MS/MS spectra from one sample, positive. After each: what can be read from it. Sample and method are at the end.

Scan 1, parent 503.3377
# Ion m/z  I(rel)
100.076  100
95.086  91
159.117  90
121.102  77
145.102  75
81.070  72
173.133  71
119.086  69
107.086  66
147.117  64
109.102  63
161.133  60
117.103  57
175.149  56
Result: Fragments with one fitting formula: 173.133 C13H17+, 161.133 C12H17+, 159.117 C12H15+, 147.117 C11H15+, 145.102 C11H13+, 121.102 C9H13+, 119.086 C9H11+, 117.103 C5H13N2O+, 109.102 C8H13+, 107.086 C8H11+, 100.076 C5H10NO+, 95.086 C7H11+, 81.070 C6H9+. RT 240 s.

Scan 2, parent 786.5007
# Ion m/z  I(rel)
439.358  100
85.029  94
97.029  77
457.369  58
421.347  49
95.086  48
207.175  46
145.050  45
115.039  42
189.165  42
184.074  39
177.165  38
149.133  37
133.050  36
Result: Fragments with one fitting formula: 149.133 C11H17+, 145.050 C6H9O4+, 133.050 C5H9O4+, 115.039 C5H7O3+, 97.029 C5H5O2+, 95.086 C7H11+, 85.029 C4H5O2+. RT 246 s.

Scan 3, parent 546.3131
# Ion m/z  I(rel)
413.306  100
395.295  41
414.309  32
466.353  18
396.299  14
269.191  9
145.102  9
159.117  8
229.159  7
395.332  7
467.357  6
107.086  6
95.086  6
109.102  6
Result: Ion formula probably C27H48NO8S+. RT 252 s.

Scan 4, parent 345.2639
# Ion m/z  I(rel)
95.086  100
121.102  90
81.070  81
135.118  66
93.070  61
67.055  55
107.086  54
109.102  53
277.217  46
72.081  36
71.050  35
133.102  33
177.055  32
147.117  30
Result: Fragments with one fitting formula: 135.118 C10H15+, 133.102 C10H13+, 121.102 C9H13+, 109.102 C8H13+, 107.086 C8H11+, 95.086 C7H11+, 93.070 C7H9+, 81.070 C6H9+, 72.081 C4H10N+, 71.050 C4H7O+, 67.055 C5H7+. RT 254 s.

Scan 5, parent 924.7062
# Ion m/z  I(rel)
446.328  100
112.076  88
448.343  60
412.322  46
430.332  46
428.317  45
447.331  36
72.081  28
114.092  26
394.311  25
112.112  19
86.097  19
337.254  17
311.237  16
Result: Fragments with one fitting formula: 114.092 C6H12NO+, 112.112 C7H14N+, 112.076 C6H10NO+, 86.097 C5H12N+, 72.081 C4H10N+. RT 255 s.

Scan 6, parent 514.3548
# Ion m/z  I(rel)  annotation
514.355  100  C31H48NO5+ precursor
95.086  29  C7H11+
187.149  24  C14H19+
159.117  22  C12H15+
173.133  22  C13H17+
119.086  21  C9H11+
145.102  20  C11H13+
109.102  20  C8H13+
161.133  20  C12H17+
185.133  20  C14H17+
81.070  19  C6H9+
199.149  18  C15H19+
133.102  17  C10H13+
121.102  17  C9H13+
Result: Ion formula probably C31H48NO5+. This ion alone may not settle the call. RT 262 s.

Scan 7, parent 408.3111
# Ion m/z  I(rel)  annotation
327.269  100  C23H35O+ loss of CH7NO3
373.274  95  C24H37O3+ loss of H2O + NH3
355.264  80  C24H35O2+ loss of 2 H2O + NH3
215.180  51  C16H23+
95.086  38  C7H11+
121.102  30  C9H13+
169.026  30
374.278  28
328.273  27
107.086  27  C8H11+
81.070  26  C6H9+
147.117  26  C11H15+
109.102  25  C8H13+
309.258  25  C23H33+ loss of CH9NO4
Result: Likely 12-Ketolithocholic acid, CC(CCC(=O)O)C1CCC2C3CCC4CC(O)CCC4(C)C3CC(=O)C12C or a close isomer (C24H38O4, [M+NH4]+). Likely class: Steroids and steroid derivatives. RT 265 s.
Candidates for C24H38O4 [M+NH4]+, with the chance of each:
- 0.28 12-Ketolithocholic acid, CC(CCC(=O)O)C1CCC2C3CCC4CC(O)CCC4(C)C3CC(=O)C12C
- 0.13 3a,7k-chenodeoxy-cholic-acid, CC(CCC(=O)O)C1CCC2C3C(=O)CC4CC(O)CCC4(C)C3CCC12C
- 0.05 3beta-Hydroxy-11-oxo-5beta-cholan-24-oic Acid, CC(CCC(=O)O)C1CCC2C3CCC4CC(O)CCC4(C)C3C(=O)CC12C
- 0.04 7beta-Hydroxy-12-oxo-5beta-cholan-24-oic Acid, CC(CCC(=O)O)C1CCC2C3C(O)CC4CCCCC4(C)C3CC(=O)C12C
- 0.04 CC(CCC(=O)O)C1CCC2C3CC(=O)C4CC(O)CCC4(C)C3CCC12C
- 0.46 none of these

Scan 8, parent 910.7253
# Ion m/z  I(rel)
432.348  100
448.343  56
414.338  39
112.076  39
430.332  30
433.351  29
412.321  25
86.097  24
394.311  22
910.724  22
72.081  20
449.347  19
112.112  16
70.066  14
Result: Fragments with one fitting formula: 112.112 C7H14N+, 112.076 C6H10NO+, 86.097 C5H12N+, 72.081 C4H10N+, 70.066 C4H8N+. RT 266 s.

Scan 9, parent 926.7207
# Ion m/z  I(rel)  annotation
112.076  100  C6H10NO+
412.322  83  C27H42NO2+
430.332  74  C27H44NO3+
448.343  66  C27H46NO4+
394.311  42  C27H40NO+
114.092  29  C6H12NO+
337.254  23  C24H33O+
72.081  22  C4H10N+
311.237  21  C22H31O+
449.347  21
926.722  21  C55H96N3O8+ precursor
413.325  20
319.243  18  C24H31+
431.336  16
Result: Ion formula probably C55H96N3O8+. RT 266 s.
Candidates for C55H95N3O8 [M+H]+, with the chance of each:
- 0.45 CC(CCC(=O)NCCCCNCCCNC(=O)CCC(C)C1CCC2C3C(O)CC4CC(O)CCC4(C)C3CC(O)C12C)C1CCC2C3C(O)CC4CC(O)CCC4(C)C3CC(O)C12C
- 0.55 none of these

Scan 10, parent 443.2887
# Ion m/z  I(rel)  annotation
443.289  100  C24H40N2NaO4+ precursor
85.029  10  C4H5O2+
95.086  5  C7H11+
109.102  4  C8H13+
107.086  4  C8H11+
81.070  4  C6H9+
121.102  4  C9H13+
93.070  3  C7H9+
149.097  3  C10H13O+
69.070  3  C5H9+
86.097  3  C5H12N+
175.149  3  C13H19+
133.102  3  C10H13+
119.086  3  C9H11+
Result: C24H40N2NaO4+; most likely C24H40N2O4 as [M+Na]+. No structure assigned. This ion alone may not settle the call. RT 273 s.

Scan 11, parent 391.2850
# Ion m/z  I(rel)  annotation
355.264  100  C24H35O2+ loss of 2 H2O
159.117  51  C12H15+
373.275  47  C24H37O3+ loss of H2O
356.267  28
337.253  26  C24H33O+ loss of 3 H2O
327.269  25  C23H35O+ loss of CH2O2 + H2O
133.102  24  C10H13+
105.070  23  C8H9+
161.133  21  C12H17+
145.102  21  C11H13+
147.117  21  C11H15+
309.258  19  C23H33+ loss of CH6O4
81.070  17  C6H9+
107.086  16  C8H11+
Result: Likely cholic acid, CC(CCC(=O)O)C1CCC2C3C(O)CC4CC(O)CCC4(C)C3CC(O)C12C or a close isomer (C24H40O5, [M+H-H2O]+). Likely class: Steroids and steroid derivatives. RT 274 s.
Candidates, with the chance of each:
- 0.34 cholic acid, CC(CCC(=O)O)C1CCC2C3C(O)CC4CC(O)CCC4(C)C3CC(O)C12C as [M+H-H2O]+
- 0.04 CC(CCC(=O)O)C1CCC2C3CCC4CC(O)CCC4(C)C34OC4CC12C as [M+H]+
- 0.04 3beta-Hydroxy-11-oxo-5beta-cholan-24-oic Acid, CC(CCC(=O)O)C1CCC2C3CCC4CC(O)CCC4(C)C3C(=O)CC12C as [M+H]+
- 0.04 CC(CCC(=O)O)C1CCC2C3C(O)CC4CC(O)CCC4(C)C3C(O)CC12C as [M+H-H2O]+
- 0.04 3alpha,12alpha,15alpha-Trihydroxy-5beta-cholan-24-oic Acid, CC(CCC(=O)O)C1CC(O)C2C3CCC4CC(O)CCC4(C)C3CC(O)C12C as [M+H-H2O]+
- 0.50 none of these

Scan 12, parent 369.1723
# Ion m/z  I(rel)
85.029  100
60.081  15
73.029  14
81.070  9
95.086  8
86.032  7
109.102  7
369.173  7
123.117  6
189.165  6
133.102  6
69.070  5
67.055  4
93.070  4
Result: Fragments with one fitting formula: 133.102 C10H13+, 123.117 C9H15+, 109.102 C8H13+, 95.086 C7H11+, 85.029 C4H5O2+, 81.070 C6H9+, 73.029 C3H5O2+, 69.070 C5H9+, 60.081 C3H10N+. RT 279 s.

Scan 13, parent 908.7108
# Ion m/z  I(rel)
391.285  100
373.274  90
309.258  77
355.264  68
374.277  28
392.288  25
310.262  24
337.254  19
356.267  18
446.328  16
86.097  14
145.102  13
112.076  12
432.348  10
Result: Fragments with one fitting formula: 145.102 C11H13+, 112.076 C6H10NO+, 86.097 C5H12N+. RT 282 s.

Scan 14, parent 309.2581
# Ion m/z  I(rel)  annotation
309.258  100  C23H33+ precursor
145.102  53  C11H13+
149.133  20  C11H17+
201.165  12  C15H21+
147.117  10  C11H15+
199.149  9  C15H19+
215.180  9  C16H23+ loss of C7H10
161.133  8  C12H17+
107.086  8  C8H11+
81.070  8  C6H9+
213.164  7  C16H21+ loss of C7H12
227.180  7  C17H23+ loss of C6H10
95.086  7  C7H11+
159.117  6  C12H15+
Result: Ion formula probably C23H33+. RT 283 s.

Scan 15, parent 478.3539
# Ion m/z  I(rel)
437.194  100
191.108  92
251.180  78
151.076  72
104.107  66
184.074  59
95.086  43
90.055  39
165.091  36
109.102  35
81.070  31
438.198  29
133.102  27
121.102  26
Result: Fragments with one fitting formula: 133.102 C10H13+, 121.102 C9H13+, 109.102 C8H13+, 104.107 C5H14NO+, 95.086 C7H11+, 90.055 C3H8NO2+, 81.070 C6H9+. RT 289 s.

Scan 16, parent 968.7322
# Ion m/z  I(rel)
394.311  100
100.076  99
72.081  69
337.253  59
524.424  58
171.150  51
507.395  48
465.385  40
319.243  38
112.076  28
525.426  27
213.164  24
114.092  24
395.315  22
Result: Fragments with one fitting formula: 171.150 C9H19N2O+, 114.092 C6H12NO+, 112.076 C6H10NO+, 100.076 C5H10NO+, 72.081 C4H10N+. RT 289 s.

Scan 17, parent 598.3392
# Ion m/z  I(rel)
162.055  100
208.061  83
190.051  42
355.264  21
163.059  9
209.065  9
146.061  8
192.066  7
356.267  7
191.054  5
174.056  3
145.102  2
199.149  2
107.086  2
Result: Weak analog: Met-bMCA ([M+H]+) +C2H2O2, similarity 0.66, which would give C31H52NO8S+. RT 290 s.

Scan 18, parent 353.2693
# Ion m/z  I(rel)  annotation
81.070  100  C6H9+
95.086  90  C7H11+
261.222  78  C18H29O+ loss of C3H8O3
107.086  77  C8H11+
145.102  72  C11H13+
121.102  70  C9H13+
93.070  69  C7H9+
67.055  52  C5H7+
309.258  51
109.102  50  C8H13+
149.133  49  C11H17+
135.117  47  C10H15+
243.211  42  C18H27+
119.086  40  C9H11+
Result: Tentatively the lipid MG 18:3 (C21H36O4, [M+H]+). RT 292 s.

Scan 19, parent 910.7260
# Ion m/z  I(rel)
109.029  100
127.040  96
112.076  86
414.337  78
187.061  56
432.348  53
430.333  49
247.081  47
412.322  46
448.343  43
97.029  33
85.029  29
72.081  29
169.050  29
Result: Fragments with one fitting formula: 169.050 C8H9O4+, 127.040 C6H7O3+, 112.076 C6H10NO+, 109.029 C6H5O2+, 97.029 C5H5O2+, 85.029 C4H5O2+, 72.081 C4H10N+. RT 293 s.

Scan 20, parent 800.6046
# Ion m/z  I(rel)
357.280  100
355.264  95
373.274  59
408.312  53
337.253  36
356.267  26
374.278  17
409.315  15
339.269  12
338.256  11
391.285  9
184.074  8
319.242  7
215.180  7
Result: Unknown. RT 297 s.

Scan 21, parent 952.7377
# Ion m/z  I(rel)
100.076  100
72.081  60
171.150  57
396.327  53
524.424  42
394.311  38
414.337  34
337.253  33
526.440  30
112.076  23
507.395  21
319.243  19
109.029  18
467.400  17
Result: Fragments with one fitting formula: 171.150 C9H19N2O+, 112.076 C6H10NO+, 109.029 C6H5O2+, 100.076 C5H10NO+, 72.081 C4H10N+. RT 305 s.

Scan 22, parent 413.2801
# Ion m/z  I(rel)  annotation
413.279  100  C23H38N2NaO3+ precursor
86.097  24  C5H12N+
119.086  12  C9H11+
133.065  12  C9H9O+
115.076  9  C6H11O2+
81.070  7  C6H9+
95.086  7  C7H11+
189.128  6  C13H17O+
149.097  6  C10H13O+
355.264  5
109.102  5  C8H13+
93.070  4  C7H9+
175.112  4  C12H15O+
69.070  4  C5H9+
Result: C23H38N2NaO3+; most likely C23H38N2O3 as [M+Na]+. No structure assigned. This ion alone may not settle the call. RT 306 s.

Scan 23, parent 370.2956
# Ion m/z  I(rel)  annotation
370.296  100  C21H40NO4+ precursor
235.170  63
81.070  40  C6H9+
95.086  37  C7H11+
60.045  31  C2H6NO+
109.102  25  C8H13+
328.285  22  C19H38NO3+ loss of C2H2O
121.102  21  C9H13+
135.117  20  C10H15+
85.029  18  C4H5O2+
107.086  17  C8H11+
161.096  17  C11H13O+
217.159  16
353.249  15
Result: Ion formula C21H40NO4+; adduct and structure open. RT 309 s.

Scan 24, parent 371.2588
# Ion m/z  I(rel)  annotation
371.259  100  C24H35O3+ precursor
71.086  53  C5H11+
81.070  53  C6H9+
99.081  53  C6H11O+
95.086  47  C7H11+
147.117  45  C11H15+
235.170  44  C15H23O2+
355.264  34
107.086  30  C8H11+
93.070  27  C7H9+
121.102  27  C9H13+
135.117  25  C10H15+
279.232  25  C18H31O2+ loss of C6H4O
85.029  24  C4H5O2+
Result: [M+H]+ of C24H34O3, probably 3-oxochola-4,6-dien-24-oate, CC(CCC(=O)O)C1CCC2C3C=CC4=CC(=O)CCC4(C)C3CCC12C. Likely class: Steroids and steroid derivatives. RT 310 s.
Candidates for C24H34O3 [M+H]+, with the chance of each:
- 0.80 3-oxochola-4,6-dien-24-oate, CC(CCC(=O)O)C1CCC2C3C=CC4=CC(=O)CCC4(C)C3CCC12C
- 0.20 none of these

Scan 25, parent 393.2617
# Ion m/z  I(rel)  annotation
393.262  100  C21H38NaO5+ precursor
353.178  20
169.026  7
81.070  7  C6H9+
95.086  7  C7H11+
335.167  6
109.102  5  C8H13+
113.000  5
121.102  4  C9H13+
333.152  4
122.028  4
93.070  3  C7H9+
69.070  3  C5H9+
135.117  3  C10H15+
Result: Ion formula probably C21H38NaO5+. A better scan would help confirm this. RT 312 s.

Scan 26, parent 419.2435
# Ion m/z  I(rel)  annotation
197.082  100  C10H13O4+
95.086  60  C7H11+
81.070  52  C6H9+
371.259  43
325.253  37
109.102  33  C8H13+
69.070  28  C5H9+
83.086  27  C6H11+
97.101  27  C7H13+
123.117  25  C9H15+
67.055  22  C5H7+
93.070  21  C7H9+
147.117  21  C11H15+
121.102  20  C9H13+
Result: C24H35O6+; most likely C24H34O6 as [M+H]+. No structure assigned. RT 319 s.

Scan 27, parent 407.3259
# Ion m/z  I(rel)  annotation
407.326  100  C22H44N2NaO3+ precursor
113.000  51
169.027  45
81.070  18  C6H9+
95.086  18  C7H11+
109.102  13  C8H13+
121.102  9  C9H13+
107.086  8  C8H11+
83.086  8  C6H11+
69.070  8  C5H9+
70.066  8  C4H8N+
123.117  7  C9H15+
135.118  7  C10H15+
149.097  6  C10H13O+
Result: C22H44N2NaO3+; most likely C22H44N2O3 as [M+Na]+. No structure assigned. This ion alone may not settle the call. RT 324 s.

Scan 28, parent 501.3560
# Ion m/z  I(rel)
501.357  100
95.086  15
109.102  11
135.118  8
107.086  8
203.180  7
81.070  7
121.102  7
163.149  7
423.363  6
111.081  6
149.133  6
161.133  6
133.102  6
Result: Fragments with one fitting formula: 163.149 C12H19+, 161.133 C12H17+, 149.133 C11H17+, 135.118 C10H15+, 133.102 C10H13+, 121.102 C9H13+, 111.081 C7H11O+, 109.102 C8H13+, 107.086 C8H11+, 95.086 C7H11+, 81.070 C6H9+. RT 327 s.

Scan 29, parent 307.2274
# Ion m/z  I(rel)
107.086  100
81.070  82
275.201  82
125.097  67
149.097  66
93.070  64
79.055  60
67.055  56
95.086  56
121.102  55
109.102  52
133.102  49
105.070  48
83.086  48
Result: Losses from the precursor: CH4O to 275.201. Fragments with one fitting formula: 149.097 C10H13O+, 133.102 C10H13+, 125.097 C8H13O+, 121.102 C9H13+, 109.102 C8H13+, 107.086 C8H11+, 105.070 C8H9+, 95.086 C7H11+, 93.070 C7H9+, 83.086 C6H11+, 81.070 C6H9+, 79.055 C6H7+, 67.055 C5H7+. RT 328 s.

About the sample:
Source: Mus musculus
MS platform: Q-Exactive
Study design: Apoe knockout mice were fed a high fat high cholesterol or regular chow diet and exposed to intermittent hypoxia and hypercapnia or room air for 10 weeks. Fecal metabolomes were profiled longitudinally by LC-MS/MS to see how diet and gas exposure change the gut metabolome.
Material: feces
Genotype: Apoe knockout
Dataset: ApoEKO IHC mousegut
